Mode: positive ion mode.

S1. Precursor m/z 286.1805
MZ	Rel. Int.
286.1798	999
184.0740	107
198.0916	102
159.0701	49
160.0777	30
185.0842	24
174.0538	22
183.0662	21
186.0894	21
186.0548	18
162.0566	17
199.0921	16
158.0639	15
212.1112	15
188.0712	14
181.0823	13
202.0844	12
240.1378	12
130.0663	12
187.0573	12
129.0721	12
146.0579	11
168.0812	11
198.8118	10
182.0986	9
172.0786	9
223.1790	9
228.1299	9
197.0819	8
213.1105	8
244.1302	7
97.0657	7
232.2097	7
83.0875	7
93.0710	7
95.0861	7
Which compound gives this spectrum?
Precursor loses C2H6O to 240.1378. No confident formula. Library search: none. Retention time: 5.2 min.

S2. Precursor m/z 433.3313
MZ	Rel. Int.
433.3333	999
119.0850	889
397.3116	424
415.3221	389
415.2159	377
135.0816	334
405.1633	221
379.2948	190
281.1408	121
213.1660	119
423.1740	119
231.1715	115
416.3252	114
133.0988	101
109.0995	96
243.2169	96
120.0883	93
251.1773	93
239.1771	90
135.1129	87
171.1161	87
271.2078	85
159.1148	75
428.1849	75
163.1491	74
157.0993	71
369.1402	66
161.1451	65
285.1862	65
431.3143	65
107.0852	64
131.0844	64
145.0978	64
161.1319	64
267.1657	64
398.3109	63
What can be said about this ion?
Fragments with one fitting formula: 171.1161 C13H15+, 161.1319 C12H17+, 131.0844 C10H11+, 119.0850 C9H11+, 107.0852 C8H11+. No confident formula. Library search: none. Retention time: 5.2 min.

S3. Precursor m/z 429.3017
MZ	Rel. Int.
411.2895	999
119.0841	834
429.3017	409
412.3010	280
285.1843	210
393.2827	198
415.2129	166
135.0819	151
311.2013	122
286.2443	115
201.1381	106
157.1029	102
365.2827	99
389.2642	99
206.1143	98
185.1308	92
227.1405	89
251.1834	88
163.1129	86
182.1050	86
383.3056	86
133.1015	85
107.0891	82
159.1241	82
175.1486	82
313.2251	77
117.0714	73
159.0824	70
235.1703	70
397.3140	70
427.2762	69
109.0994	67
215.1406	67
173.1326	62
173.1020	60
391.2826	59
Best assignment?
Composition C27H41O4+; not identified further. This scan alone may not settle the call. (p = 0.97). Retention time: 5.2 min.
Peak formulas, by exact mass: 429.3017 = C27H41O4+ precursor; 411.2895 = C27H39O3+ (loss of H2O); 391.2826 = C24H39O4+ (loss of C3H2); 365.2827 = C26H37O+ (loss of CH2O2 + H2O); 285.1843 = C19H25O2+ (loss of C8H16O2); 185.1308 = C14H17+; 173.1326 = C13H17+; 133.1015 = C10H13+; 119.0841 = C9H11+

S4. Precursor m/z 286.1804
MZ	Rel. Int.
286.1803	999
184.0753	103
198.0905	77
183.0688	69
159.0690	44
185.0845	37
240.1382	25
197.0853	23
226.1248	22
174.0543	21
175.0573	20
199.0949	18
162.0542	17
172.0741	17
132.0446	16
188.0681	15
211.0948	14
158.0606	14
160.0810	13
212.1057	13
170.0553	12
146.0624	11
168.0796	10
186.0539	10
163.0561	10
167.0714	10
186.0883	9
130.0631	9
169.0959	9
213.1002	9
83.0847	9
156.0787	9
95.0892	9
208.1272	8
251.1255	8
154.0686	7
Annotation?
Precursor loses C2H6O to 240.1382. Fragments with one fitting formula: 83.0847 C6H11+. No confident formula. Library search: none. Retention time: 5.2 min.

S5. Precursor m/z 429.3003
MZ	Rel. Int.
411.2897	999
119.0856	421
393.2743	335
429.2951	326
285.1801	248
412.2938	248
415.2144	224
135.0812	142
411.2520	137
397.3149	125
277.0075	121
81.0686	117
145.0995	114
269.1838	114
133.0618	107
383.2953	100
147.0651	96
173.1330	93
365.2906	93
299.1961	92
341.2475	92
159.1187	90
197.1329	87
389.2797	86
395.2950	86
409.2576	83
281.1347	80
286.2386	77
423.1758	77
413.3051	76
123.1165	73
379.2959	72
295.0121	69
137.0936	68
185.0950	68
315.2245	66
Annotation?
Composition C27H41O4+; not identified further. Retention time: 5.2 min.

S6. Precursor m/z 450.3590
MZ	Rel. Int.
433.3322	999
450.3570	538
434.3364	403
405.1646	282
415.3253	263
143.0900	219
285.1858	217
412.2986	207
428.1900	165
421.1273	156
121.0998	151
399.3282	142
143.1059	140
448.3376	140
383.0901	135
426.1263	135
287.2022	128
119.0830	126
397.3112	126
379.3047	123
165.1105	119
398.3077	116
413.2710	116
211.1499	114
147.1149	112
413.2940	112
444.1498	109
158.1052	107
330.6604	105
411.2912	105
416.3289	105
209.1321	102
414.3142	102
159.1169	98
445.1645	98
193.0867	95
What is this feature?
Precursor loses NH3 to 433.3322. Fragments with one fitting formula: 159.1169 C12H15+, 121.0998 C9H13+. No confident formula. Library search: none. Retention time: 5.2 min.

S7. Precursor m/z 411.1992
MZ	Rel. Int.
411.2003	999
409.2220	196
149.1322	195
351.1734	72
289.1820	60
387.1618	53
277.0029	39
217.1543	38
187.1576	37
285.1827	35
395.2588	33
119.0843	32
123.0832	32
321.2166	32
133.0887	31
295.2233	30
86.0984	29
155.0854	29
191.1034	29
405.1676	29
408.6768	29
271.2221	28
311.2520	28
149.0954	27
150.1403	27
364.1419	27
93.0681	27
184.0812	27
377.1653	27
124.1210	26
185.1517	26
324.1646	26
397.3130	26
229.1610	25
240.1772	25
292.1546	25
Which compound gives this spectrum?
Fragments with one fitting formula: 155.0854 C12H11+, 149.1322 C11H17+, 119.0843 C9H11+. No confident formula. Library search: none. Retention time: 5.2 min.

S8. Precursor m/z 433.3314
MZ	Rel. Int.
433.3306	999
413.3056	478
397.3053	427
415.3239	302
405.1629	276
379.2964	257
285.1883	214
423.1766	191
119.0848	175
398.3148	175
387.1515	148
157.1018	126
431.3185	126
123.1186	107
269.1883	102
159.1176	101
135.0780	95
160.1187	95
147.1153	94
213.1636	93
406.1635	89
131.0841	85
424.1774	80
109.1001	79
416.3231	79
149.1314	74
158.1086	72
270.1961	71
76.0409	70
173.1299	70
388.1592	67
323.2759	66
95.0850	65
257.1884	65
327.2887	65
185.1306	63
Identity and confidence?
Composition C27H45O4+; not identified further. Retention time: 5.2 min.

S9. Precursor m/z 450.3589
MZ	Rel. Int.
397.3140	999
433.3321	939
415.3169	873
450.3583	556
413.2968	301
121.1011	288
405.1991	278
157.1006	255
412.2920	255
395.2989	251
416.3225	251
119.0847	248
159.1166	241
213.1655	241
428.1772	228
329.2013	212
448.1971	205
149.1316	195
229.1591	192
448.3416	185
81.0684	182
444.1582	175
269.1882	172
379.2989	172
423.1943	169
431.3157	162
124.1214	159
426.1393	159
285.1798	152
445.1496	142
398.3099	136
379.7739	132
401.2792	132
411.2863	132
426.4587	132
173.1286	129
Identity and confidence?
Precursor loses NH3 to 433.3321. Fragments with one fitting formula: 159.1166 C12H15+, 157.1006 C12H13+, 149.1316 C11H17+, 121.1011 C9H13+, 119.0847 C9H11+. No confident formula. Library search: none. Retention time: 5.2 min.

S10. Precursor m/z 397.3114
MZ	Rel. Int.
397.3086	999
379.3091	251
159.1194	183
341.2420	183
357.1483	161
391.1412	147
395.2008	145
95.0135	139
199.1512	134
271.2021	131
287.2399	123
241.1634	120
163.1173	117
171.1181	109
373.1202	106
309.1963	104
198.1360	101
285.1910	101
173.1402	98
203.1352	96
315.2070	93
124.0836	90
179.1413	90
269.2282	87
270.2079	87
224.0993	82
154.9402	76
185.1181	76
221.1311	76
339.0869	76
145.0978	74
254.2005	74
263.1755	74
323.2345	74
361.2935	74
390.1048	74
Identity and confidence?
Ion formula probably C27H41O2+. This scan alone may not settle the call. Some main peaks are unassigned, so the spectrum may be mixed. Retention time: 5.2 min.

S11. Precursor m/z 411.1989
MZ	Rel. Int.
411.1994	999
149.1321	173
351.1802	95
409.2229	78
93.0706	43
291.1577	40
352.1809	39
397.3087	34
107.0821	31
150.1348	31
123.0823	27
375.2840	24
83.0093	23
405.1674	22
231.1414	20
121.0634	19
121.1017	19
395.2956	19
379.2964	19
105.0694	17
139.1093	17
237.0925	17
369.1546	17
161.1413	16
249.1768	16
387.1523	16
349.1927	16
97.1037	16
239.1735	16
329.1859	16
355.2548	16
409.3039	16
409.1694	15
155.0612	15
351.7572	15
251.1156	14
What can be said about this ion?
Ion formula probably C19H32NaO8+. (p = 0.73). Retention time: 5.2 min.
Peak formulas, by exact mass: 411.1994 = C19H32NaO8+ precursor; 351.1802 = C19H27O6+ (loss of H5NaO2); 291.1577 = C17H23O4+ (loss of C2H9NaO4); 149.1321 = C11H17+; 139.1093 = C7H16NaO+; 121.0634 = C8H9O+; 105.0694 = C8H9+; 83.0093 = C2H4NaO2+

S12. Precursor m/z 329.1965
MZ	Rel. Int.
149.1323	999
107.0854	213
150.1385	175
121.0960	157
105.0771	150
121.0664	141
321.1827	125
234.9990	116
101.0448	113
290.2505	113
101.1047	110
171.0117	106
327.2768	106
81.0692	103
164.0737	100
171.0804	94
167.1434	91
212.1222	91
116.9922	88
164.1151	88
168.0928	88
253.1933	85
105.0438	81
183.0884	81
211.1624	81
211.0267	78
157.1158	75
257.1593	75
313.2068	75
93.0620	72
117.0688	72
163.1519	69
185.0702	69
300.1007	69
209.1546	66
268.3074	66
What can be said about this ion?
Composition C17H29O6+; not identified further. This scan alone may not settle the call. Retention time: 5.2 min.

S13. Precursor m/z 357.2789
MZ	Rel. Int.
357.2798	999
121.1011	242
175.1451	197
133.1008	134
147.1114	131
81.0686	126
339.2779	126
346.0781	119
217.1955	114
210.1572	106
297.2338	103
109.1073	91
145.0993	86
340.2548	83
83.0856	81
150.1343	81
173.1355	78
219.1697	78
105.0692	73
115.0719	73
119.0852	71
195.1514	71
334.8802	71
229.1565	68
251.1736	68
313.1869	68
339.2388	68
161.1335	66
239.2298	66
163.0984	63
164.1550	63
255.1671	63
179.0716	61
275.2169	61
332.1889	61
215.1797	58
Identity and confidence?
Ion formula probably C24H37O2+. Retention time: 5.3 min.

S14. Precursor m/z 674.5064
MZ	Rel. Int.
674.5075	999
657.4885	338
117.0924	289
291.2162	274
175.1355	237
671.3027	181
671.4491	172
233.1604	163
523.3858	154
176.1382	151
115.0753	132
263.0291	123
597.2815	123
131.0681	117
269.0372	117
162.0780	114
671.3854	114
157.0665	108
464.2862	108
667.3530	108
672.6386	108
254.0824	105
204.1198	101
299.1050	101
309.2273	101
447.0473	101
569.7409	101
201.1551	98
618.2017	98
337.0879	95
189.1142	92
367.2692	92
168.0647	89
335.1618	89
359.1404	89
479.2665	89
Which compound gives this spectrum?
Fragments with one fitting formula: 115.0753 C6H11O2+. No confident formula. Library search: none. Retention time: 5.3 min.

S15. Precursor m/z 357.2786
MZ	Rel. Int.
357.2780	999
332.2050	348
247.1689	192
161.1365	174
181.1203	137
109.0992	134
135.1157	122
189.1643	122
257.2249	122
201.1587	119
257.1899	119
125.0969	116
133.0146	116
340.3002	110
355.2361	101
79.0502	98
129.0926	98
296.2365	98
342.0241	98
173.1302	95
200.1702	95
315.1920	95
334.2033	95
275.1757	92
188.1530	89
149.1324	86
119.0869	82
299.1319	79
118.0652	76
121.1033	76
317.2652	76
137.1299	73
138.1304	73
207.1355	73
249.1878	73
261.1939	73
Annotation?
Ion formula probably C24H37O2+. Retention time: 5.3 min.

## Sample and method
Organism: Homo sapiens
Acquired on: maXis impact HD
Sample: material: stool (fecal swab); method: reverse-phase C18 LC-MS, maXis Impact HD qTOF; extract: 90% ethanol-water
Title: American Gut Phase 1 - Metabolomics
